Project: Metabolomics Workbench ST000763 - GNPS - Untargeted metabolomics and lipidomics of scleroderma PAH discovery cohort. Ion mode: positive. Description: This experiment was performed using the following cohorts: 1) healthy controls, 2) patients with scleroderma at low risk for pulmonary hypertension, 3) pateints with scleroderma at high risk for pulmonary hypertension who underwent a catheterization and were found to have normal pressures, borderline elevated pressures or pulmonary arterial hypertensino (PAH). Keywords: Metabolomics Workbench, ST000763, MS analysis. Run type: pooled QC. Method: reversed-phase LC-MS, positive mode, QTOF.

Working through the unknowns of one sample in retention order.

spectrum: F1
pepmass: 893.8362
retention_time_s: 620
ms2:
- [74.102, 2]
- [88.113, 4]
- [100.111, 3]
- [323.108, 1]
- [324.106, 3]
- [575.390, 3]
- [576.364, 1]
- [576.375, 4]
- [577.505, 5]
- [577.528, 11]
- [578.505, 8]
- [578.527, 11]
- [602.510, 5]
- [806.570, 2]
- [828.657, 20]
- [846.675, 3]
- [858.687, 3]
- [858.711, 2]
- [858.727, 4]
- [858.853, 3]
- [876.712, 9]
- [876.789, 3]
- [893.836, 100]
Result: Best ion formula, uncertain: C56H110NO6+. The selected precursor is its M+1 isotope peak.

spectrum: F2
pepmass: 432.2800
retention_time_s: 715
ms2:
- [88.113, 10]
- [89.060, 4, "C4H9O2+"]
- [100.113, 3]
- [102.129, 6]
- [119.085, 4, "C9H11+"]
- [133.085, 8, "C6H13O3+"]
- [135.079, 2]
- [177.112, 5, "C8H17O4+"]
- [221.138, 2, "C10H21O5+"]
- [349.192, 2]
- [371.945, 2]
- [379.921, 4]
- [397.298, 2]
- [397.317, 2]
- [415.209, 6]
- [415.255, 42, "C18H39O10+"]
- [415.322, 2]
- [432.281, 100, "C18H42NO10+ precursor"]
Result: Best ion formula, uncertain: C18H42NO10+. The call may need more than this one scan.

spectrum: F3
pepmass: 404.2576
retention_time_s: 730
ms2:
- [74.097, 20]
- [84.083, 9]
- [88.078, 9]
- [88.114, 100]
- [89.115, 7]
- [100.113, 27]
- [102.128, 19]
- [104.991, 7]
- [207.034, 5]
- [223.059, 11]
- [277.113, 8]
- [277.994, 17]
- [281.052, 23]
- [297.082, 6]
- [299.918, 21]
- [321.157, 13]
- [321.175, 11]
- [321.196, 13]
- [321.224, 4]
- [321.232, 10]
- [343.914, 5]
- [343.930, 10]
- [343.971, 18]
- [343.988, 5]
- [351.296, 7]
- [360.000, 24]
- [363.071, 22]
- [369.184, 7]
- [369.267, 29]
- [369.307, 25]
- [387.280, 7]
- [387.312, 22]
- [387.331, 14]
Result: Small ions: 102.128 C6H16N+, 100.113 C6H14N+, 74.097 C4H12N+.

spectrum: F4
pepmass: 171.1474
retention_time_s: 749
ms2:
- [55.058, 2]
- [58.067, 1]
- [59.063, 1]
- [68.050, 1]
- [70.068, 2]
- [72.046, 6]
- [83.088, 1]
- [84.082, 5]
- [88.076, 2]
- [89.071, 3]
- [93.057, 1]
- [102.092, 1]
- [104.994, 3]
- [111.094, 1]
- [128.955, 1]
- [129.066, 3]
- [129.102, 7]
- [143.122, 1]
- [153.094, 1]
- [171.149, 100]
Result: Small ions: 68.050 C4H6N+.

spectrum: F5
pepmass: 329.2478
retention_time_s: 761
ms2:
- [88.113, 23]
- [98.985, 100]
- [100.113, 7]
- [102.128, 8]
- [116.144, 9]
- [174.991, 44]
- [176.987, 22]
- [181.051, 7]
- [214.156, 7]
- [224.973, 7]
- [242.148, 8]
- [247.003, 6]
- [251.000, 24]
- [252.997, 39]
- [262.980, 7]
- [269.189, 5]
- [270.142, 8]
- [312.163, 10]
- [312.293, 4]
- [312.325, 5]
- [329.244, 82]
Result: Small ions: 116.144 C7H18N+, 102.128 C6H16N+, 100.113 C6H14N+, 88.113 C5H14N+.

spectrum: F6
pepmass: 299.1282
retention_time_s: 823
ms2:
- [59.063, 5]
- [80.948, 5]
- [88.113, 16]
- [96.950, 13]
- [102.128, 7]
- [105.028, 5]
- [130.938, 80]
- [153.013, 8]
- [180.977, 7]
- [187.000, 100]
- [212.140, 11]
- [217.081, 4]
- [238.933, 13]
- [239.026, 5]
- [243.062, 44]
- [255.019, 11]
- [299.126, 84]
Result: Small ions: 102.128 C6H16N+, 88.113 C5H14N+.

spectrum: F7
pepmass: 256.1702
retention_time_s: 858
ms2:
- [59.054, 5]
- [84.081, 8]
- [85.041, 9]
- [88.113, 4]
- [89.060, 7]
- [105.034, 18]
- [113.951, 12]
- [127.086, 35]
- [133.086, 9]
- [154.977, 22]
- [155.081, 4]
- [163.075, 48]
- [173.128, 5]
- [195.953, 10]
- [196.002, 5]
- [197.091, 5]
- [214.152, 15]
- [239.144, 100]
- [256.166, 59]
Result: Mass differences fit NH3 to 239.144. Small ions: 84.081 C5H10N+.

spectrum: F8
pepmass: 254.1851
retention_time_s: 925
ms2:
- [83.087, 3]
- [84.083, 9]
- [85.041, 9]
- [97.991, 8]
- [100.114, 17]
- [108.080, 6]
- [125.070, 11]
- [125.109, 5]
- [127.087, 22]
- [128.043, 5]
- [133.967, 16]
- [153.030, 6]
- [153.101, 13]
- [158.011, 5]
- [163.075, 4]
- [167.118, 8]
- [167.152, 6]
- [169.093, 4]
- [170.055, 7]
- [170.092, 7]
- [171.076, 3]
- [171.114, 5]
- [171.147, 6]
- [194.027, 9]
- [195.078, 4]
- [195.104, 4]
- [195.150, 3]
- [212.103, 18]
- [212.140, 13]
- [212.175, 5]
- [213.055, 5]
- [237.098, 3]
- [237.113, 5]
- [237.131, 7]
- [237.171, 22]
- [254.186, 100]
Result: Mass differences fit C2H2O to 212.175. Small ions: 127.087 C6H11N2O+.
